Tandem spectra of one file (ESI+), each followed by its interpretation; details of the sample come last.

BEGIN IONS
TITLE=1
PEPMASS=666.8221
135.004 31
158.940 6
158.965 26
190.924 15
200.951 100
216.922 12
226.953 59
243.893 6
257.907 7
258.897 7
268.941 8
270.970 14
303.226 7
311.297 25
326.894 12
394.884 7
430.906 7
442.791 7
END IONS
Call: Reads as inorganic or metal-containing ion. (p = 0.80). Eluted at 544 s.

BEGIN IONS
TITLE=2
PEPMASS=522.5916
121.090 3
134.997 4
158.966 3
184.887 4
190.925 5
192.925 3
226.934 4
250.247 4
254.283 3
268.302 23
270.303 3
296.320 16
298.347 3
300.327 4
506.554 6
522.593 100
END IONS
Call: Ion formula probably C36H76N+. A better scan would help confirm this. Eluted at 549 s.

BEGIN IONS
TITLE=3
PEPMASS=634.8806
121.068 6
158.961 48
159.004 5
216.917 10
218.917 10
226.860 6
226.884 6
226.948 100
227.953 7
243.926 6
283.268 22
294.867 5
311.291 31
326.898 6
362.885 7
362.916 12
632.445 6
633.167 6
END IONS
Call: Reads as inorganic or metal-containing ion. (p = 0.80). Eluted at 553 s.

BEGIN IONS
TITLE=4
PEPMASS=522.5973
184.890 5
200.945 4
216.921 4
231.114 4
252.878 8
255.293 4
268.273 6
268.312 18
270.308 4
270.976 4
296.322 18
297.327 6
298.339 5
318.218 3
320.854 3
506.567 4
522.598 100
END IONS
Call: Ion formula probably C36H76N+. A better scan would help confirm this. Eluted at 554 s.

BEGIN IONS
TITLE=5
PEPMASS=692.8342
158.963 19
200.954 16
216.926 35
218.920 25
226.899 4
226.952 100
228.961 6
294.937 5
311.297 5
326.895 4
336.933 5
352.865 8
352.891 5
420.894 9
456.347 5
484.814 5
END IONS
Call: Reads as inorganic or metal-containing ion. (p = 0.80). Eluted at 554 s.

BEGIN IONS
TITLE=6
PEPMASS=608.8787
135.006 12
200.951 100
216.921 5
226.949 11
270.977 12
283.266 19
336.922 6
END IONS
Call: Reads as inorganic or metal-containing ion. (p = 0.80). Eluted at 557 s.

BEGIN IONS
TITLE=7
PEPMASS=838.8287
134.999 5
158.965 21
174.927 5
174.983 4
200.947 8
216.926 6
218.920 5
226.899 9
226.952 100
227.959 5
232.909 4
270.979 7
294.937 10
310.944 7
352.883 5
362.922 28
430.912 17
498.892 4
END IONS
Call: Reads as salt cluster ion (C9H8O17F12P2Na7+). (p = 0.76). Eluted at 557 s.

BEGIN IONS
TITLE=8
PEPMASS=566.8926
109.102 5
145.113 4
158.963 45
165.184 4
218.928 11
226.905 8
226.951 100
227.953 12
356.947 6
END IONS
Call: Reads as inorganic or metal-containing ion. (p = 0.80). Eluted at 558 s.

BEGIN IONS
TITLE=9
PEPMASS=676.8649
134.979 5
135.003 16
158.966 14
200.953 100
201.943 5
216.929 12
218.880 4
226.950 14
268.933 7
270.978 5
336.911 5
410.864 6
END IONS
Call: Reads as inorganic or metal-containing ion. (p = 0.80). Eluted at 559 s.

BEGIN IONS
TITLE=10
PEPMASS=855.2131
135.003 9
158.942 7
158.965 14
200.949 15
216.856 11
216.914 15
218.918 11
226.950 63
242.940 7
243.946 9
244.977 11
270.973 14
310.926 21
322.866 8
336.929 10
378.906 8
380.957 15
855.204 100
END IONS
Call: Ion formula probably C42H40NaO18+. A better scan would help confirm this. Eluted at 561 s.

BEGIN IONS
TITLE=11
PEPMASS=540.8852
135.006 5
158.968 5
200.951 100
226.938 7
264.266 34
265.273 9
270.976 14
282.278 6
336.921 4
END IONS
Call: Reads as inorganic or metal-containing ion. (p = 0.80). Eluted at 562 s.

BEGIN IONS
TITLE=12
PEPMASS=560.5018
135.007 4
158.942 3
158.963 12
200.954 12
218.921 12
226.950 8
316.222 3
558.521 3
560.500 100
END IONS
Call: Reads as inorganic or metal-containing ion. (p = 0.80). Eluted at 563 s.

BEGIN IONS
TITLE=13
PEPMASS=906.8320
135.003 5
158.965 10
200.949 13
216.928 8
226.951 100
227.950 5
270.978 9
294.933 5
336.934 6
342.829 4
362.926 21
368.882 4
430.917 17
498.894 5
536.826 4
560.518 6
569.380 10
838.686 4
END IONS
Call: Reads as salt cluster ion (C13H13O26Na14+). A better scan would help confirm this. (p = 0.83). Eluted at 566 s.

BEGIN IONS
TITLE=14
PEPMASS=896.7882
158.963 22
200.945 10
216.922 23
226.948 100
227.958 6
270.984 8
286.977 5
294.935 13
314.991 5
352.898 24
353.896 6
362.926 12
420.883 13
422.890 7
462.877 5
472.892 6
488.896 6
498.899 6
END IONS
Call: Reads as salt cluster ion (C12H12O24ClNa14+). A better scan would help confirm this. (p = 0.80). Eluted at 566 s.

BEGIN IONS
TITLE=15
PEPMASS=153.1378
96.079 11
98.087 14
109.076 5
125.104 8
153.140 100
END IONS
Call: Ion formula C9H17N2+; adduct and structure open. A better scan would help confirm this. Eluted at 575 s.

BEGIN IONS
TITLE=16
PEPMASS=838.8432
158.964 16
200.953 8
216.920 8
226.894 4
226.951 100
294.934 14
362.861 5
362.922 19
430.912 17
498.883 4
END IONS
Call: Reads as salt cluster ion (C12H8O20F6Na11+). (p = 0.89). Eluted at 575 s.

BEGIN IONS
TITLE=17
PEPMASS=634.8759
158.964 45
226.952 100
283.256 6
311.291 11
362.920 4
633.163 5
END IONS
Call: Reads as inorganic or metal-containing ion. (p = 0.80). Eluted at 576 s.

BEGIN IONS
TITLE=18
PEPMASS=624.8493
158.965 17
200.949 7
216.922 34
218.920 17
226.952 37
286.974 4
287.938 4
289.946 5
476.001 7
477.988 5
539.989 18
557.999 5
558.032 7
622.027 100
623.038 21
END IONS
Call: Reads as inorganic or metal-containing ion. A better scan would help confirm this. (p = 0.54). Eluted at 577 s.

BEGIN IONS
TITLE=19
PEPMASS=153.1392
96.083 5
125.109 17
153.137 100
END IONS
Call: Ion formula probably C9H17N2+. A better scan would help confirm this. Eluted at 581 s.

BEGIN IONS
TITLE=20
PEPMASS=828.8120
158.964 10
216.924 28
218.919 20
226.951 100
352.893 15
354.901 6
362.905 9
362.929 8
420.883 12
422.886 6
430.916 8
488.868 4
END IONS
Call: Reads as salt cluster ion (C11H11O22ClNa13+). (p = 0.58). Eluted at 582 s.

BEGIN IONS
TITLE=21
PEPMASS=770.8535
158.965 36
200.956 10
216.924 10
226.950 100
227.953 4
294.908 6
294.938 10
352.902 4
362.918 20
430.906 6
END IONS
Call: Reads as salt cluster ion (C11H7O18F6Na10+). A better scan would help confirm this. (p = 0.83). Eluted at 584 s.

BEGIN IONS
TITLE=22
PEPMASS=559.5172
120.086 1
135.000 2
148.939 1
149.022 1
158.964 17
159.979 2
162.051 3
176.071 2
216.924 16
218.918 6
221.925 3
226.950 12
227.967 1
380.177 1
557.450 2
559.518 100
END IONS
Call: Reads as inorganic or metal-containing ion. (p = 0.80). Eluted at 588 s.

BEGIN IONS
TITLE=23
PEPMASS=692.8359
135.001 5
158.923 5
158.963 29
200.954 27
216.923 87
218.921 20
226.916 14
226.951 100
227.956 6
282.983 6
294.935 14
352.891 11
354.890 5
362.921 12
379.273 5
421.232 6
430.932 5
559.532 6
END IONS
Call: Reads as inorganic or metal-containing ion. (p = 0.80). Eluted at 589 s.

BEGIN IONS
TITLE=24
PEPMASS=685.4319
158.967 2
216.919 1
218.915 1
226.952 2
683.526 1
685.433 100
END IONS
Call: Ion formula C42H63NaO4P+; adduct and structure open. This ion alone may not settle the call. Eluted at 589 s.

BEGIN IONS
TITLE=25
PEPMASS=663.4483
226.948 8
327.076 4 C18H16O4P+
383.140 8 C22H24O4P+
439.199 32 C26H32O4P+
440.202 10
495.141 4
495.261 100 C30H40O4P+
496.267 25
551.327 51 C34H48O4P+
552.327 14
607.388 15 C38H56O4P+ (C4H8 lost)
608.394 6
END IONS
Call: Likely Tris(2,4-di-tert-butylphenyl)phosphate, CC(C)(C)c1ccc(OP(=O)(Oc2ccc(C(C)(C)C)cc2C(C)(C)C)Oc2ccc(C(C)(C)C)cc2C(C)(C)C)c(C(C)(C)C)c1 (C42H63O4P, [M+H]+). Likely class: Organic phosphoric acids and derivatives. (p = 0.83). Eluted at 592 s.
Chance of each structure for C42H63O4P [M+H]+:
- Tris(2,4-di-tert-butylphenyl)phosphate, CC(C)(C)c1ccc(OP(=O)(Oc2ccc(C(C)(C)C)cc2C(C)(C)C)Oc2ccc(C(C)(C)C)cc2C(C)(C)C)c(C(C)(C)C)c1: 0.83
- other: 0.17

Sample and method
Source given for the study: animalia
Acquired on: maXis
Preparation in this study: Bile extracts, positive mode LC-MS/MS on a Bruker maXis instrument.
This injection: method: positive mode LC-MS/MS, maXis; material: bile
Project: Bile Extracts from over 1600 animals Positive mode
